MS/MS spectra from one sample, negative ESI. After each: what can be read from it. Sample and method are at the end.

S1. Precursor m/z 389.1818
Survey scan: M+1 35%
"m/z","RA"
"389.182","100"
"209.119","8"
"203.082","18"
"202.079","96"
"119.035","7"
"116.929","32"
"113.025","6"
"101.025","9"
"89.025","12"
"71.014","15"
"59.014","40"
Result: Low-mass fragments fit 119.035 C4H7O4-, 113.025 C5H5O3-, 101.025 C4H5O3-, 89.025 C3H5O3-, 71.014 C3H3O2-, 59.014 C2H3O2-. Formula: undetermined. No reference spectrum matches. RT 1.6 min. CE 40.

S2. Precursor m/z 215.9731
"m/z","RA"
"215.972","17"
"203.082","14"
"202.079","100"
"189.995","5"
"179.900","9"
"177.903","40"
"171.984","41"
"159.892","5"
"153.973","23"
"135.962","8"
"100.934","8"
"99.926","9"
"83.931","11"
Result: Reads as inorganic or metal-containing ion. Estimated probability 0.80. RT 1.5 min. CE 40.

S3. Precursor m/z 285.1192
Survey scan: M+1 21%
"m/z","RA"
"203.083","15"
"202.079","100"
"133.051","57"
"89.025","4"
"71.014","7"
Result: Low-mass fragments fit 133.051 C5H9O4-, 71.014 C3H3O2-. Formula: undetermined. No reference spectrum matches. RT 1.6 min. CE 40.

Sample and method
Acquired on: Thermo Orbitrap Exploris 240
Run type: pooled QC
Sample: chromatography: HILIC; Acquity BEH (50 mm length × 2.1 mm i.d. 1.7 µm particle size); treatment factor: No Treatment; tissue factor: Pooled Sample; material: Plant
Title: Untargeted analysis of Gastrolobium bilobum
